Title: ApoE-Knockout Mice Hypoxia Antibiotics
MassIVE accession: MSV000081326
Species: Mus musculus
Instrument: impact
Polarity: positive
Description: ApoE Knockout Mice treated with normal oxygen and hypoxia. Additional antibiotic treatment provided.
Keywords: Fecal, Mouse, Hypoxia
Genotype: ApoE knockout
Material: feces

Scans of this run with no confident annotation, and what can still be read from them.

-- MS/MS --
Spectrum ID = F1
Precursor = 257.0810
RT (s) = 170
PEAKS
[79.056,100],
[91.057,142],
[95.084,142],
[103.055,341] C8H7+,
[131.050,157],
[132.053,91],
[153.019,1000] C7H5O4+,
[154.022,100],
[159.116,126],
[257.083,119] C15H13O4+ precursor
Annotation: C15H13O4+; most likely C15H12O4 as [M+H]+. No structure assigned. Estimated probability 0.80.
Chance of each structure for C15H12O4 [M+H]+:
- Pinocembrin, O=C1CC(c2ccccc2)Oc2cc(O)cc(O)c21, p=0.28
- Pinocembrin chalcone, O=C(C=Cc1ccccc1)c1c(O)cc(O)cc1O, p=0.04
- 4-hydroxy-6-methyl-3-[(E)-3-phenylprop-2-enoyl]pyran-2-one, Cc1cc(O)c(C(=O)C=Cc2ccccc2)c(=O)o1, p=0.03
- other, p=0.65

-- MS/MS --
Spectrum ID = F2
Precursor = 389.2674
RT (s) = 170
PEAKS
[107.086,548] C8H11+,
[133.101,562] C10H13+,
[145.101,1000] C11H13+,
[147.117,697] C11H15+,
[157.102,623] C12H13+,
[159.116,881] C12H15+,
[183.118,598],
[335.238,556] C24H31O+ loss of 3 H2O,
[353.246,875] C24H33O2+ loss of 2 H2O,
[355.261,759]
Annotation: Tentatively CC(CCC(=O)O)C1CCC2C3C(=O)C(O)C4CC(O)CCC4(C)C3CCC12C or a related isomer (C24H38O5, [M+H-H2O]+). Estimated probability 0.51.
Chance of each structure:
- 3,12-Diketocholanic acid, CC(CCC(=O)O)C1CCC2C3CCC4CC(=O)CCC4(C)C3CC(=O)C12C as [M+H]+, p=0.27
- CC(CCC(=O)O)C1CCC2C3C(=O)C(O)C4CC(O)CCC4(C)C3CCC12C as [M+H-H2O]+, p=0.06
- 7-Ketodeoxycholic acid, CC(CCC(=O)O)C1CCC2C3C(=O)CC4CC(O)CCC4(C)C3CC(O)C12C as [M+H-H2O]+, p=0.04
- 3,7-Diketocholanic acid, CC(CCC(=O)O)C1CCC2C3C(=O)CC4CC(=O)CCC4(C)C3CCC12C as [M+H]+, p=0.03
- CC(CCC(=O)O)C1CCC2C3C(=O)CC4CC(O)CCC4(C)C3C(O)CC12C as [M+H-H2O]+, p=0.03
- other, p=0.57

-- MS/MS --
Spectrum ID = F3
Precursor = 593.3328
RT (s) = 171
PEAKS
[124.078,77],
[167.093,36],
[180.102,1000] C10H14NO2+,
[181.105,139],
[303.170,253] C17H23N2O3+,
[304.173,38],
[343.160,77] C14H23N4O6+,
[344.174,68] C22H22N3O+,
[345.179,32],
[470.257,44]
Annotation: [M+H]+ of C33H44N4O6; best candidate, uncertain: Urobilinogen, CCC1=C(C)C(Cc2[nH]c(Cc3[nH]c(CC4NC(=O)C(C)=C4CC)c(C)c3CCC(=O)O)c(CCC(=O)O)c2C)NC1=O. Likely class: Tetrapyrroles and derivatives. Estimated probability 0.61.
Chance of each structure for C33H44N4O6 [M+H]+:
- Urobilinogen, CCC1=C(C)C(Cc2[nH]c(Cc3[nH]c(CC4NC(=O)C(C)=C4CC)c(C)c3CCC(=O)O)c(CCC(=O)O)c2C)NC1=O, p=0.61
- CCC1=C(C)C(Cc2[nH]c(Cc3[nH]c(CC4NC(=O)C(CC)=C4C)c(C)c3CCC(=O)O)c(CCC(=O)O)c2C)NC1=O, p=0.06
- other, p=0.33
